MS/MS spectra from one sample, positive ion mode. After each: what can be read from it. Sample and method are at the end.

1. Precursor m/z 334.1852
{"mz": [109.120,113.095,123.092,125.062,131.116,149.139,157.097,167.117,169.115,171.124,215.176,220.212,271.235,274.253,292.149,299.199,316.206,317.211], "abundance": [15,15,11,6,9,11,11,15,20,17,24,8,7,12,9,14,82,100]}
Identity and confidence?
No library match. Formula: undetermined. By mass alone: 171.124 C7H15N4O+, 157.097 C7H13N2O2+, 149.139 C5H17N4O+. Eluted at 16.8 min.

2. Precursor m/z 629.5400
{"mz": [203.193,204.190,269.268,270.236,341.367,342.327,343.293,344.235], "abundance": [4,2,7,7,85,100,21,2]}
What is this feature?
Best ion formula, uncertain: C41H71O4+. The selected precursor is its M+2 isotope peak. Eluted at 17.1 min.

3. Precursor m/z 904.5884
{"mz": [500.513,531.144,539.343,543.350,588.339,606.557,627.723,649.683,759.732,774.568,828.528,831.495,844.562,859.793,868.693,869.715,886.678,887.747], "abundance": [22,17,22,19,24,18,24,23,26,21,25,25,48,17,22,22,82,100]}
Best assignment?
Best ion formula, uncertain: C47H87NO13P+. This scan alone may not settle the call. Eluted at 17.1 min.

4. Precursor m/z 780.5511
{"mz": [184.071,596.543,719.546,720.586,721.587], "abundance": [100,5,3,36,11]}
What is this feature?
Best ion formula, uncertain: C44H79NO8P+. This scan alone may not settle the call. Eluted at 17.3 min.

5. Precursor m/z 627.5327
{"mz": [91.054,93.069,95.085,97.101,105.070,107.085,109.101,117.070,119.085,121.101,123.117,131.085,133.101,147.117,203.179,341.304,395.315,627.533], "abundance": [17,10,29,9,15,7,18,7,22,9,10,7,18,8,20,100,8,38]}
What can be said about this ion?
Assigned ions: 341.304 C21H41O3+, 95.085 C7H11+. Best ion formula, uncertain: C41H71O4+. Eluted at 17.3 min.

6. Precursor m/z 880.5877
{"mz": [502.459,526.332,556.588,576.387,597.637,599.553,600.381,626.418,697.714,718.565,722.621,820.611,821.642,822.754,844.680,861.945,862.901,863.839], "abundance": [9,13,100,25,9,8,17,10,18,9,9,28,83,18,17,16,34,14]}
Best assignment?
Best ion formula, uncertain: C45H87NO13P+. This scan alone may not settle the call. Eluted at 17.3 min.

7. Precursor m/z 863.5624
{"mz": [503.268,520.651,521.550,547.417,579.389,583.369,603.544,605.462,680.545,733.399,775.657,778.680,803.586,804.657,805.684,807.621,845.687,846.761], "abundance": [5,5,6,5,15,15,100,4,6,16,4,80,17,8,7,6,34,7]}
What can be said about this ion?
Best ion formula, uncertain: C45H84O13P+. This scan alone may not settle the call. Eluted at 17.3 min.

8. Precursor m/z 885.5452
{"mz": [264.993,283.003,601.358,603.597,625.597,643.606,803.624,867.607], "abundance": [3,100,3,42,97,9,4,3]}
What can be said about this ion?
Best ion formula, uncertain: C45H83NaO13P+. This scan alone may not settle the call. Eluted at 17.4 min.

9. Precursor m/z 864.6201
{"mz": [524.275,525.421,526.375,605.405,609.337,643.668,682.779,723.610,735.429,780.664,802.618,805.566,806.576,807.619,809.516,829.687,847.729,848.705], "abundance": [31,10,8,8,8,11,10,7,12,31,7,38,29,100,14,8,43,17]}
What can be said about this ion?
Best ion formula, uncertain: C46H90NO11S+. This scan alone may not settle the call. Eluted at 17.4 min.

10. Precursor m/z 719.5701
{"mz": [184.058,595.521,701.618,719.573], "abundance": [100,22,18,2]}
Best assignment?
Best ion formula, uncertain: C39H80N2O7P+. This scan alone may not settle the call. Eluted at 17.6 min.

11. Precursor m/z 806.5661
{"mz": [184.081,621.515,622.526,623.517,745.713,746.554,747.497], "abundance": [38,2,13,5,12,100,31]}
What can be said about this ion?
Best ion formula, uncertain: C46H81NO8P+. This scan alone may not settle the call. Eluted at 17.7 min.

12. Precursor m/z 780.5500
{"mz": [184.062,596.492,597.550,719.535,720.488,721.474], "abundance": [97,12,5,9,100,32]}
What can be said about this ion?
Best ion formula, uncertain: C42H80NNaO8P+. Eluted at 17.7 min.

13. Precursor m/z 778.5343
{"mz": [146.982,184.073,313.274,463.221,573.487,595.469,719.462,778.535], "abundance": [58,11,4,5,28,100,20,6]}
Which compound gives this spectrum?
Fragments: 719.462 C39H69NaO8P+, 573.487 C37H65O4+, 463.221 C23H37NaO6P+, 146.982 C2H5NaO4P+. Best ion formula, uncertain: C42H78NNaO8P+. Eluted at 18.0 min.

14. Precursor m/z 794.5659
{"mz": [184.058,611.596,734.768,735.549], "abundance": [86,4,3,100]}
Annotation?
Best ion formula, uncertain: C45H81NO8P+. This scan alone may not settle the call. Eluted at 18.0 min.

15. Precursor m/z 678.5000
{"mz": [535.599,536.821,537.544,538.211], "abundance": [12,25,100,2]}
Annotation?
Reads as inorganic or metal-containing ion. This scan alone may not settle the call. Eluted at 18.2 min.

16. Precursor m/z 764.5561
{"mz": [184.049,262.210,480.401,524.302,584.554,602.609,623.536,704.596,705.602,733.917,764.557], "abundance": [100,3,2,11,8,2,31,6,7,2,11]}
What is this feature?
Best ion formula, uncertain: C44H79NO7P+. This scan alone may not settle the call. Eluted at 18.5 min.

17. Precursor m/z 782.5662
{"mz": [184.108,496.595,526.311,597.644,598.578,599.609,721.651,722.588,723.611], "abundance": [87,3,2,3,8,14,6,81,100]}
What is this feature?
Best ion formula, uncertain: C44H81NO8P+. Eluted at 19.0 min.

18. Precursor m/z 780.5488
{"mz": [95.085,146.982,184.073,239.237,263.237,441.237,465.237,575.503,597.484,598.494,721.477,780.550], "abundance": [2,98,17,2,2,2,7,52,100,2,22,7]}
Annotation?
Ion C42H80NNaO8P+, likely [M+Na]+ of C42H80NO8P; structure open. Likely class: Glycerophospholipids. Eluted at 19.3 min.

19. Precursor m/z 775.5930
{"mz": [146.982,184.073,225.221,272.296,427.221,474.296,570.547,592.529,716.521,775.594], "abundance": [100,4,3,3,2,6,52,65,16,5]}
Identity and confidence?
Best ion formula, uncertain: C42H84N2O8P+. This scan alone may not settle the call. Eluted at 19.4 min.

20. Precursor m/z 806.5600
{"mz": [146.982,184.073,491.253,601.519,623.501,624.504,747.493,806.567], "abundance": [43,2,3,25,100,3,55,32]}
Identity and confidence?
Best ion formula, uncertain: C44H82NNaO8P+. Likely class: Glycerophospholipids. Eluted at 19.6 min.

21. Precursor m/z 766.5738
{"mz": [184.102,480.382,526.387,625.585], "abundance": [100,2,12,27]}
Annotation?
Best ion formula, uncertain: C44H81NO7P+. This scan alone may not settle the call. Eluted at 19.7 min.

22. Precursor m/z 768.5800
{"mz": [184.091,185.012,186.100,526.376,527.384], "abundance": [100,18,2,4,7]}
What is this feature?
Best ion formula, uncertain: C44H81NO7P+. The selected precursor is its M+2 isotope peak. Eluted at 19.7 min.

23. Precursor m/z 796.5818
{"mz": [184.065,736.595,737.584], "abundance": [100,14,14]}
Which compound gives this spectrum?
Best ion formula, uncertain: C45H83NO8P+. This scan alone may not settle the call. Eluted at 19.7 min.

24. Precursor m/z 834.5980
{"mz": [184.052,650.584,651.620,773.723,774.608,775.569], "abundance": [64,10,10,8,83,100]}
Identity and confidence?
Best ion formula, uncertain: C48H85NO8P+. This scan alone may not settle the call. Eluted at 19.9 min.

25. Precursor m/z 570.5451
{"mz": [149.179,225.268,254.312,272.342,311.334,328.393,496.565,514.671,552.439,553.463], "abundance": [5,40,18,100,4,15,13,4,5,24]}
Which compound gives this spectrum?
Best ion formula, uncertain: C35H72NO4+. This scan alone may not settle the call. Eluted at 19.9 min.

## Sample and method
Acquired on: LTQ Velos ETD
Run type: pooled QC
Method: LC-MS/MS lipidomics, positive mode
Study: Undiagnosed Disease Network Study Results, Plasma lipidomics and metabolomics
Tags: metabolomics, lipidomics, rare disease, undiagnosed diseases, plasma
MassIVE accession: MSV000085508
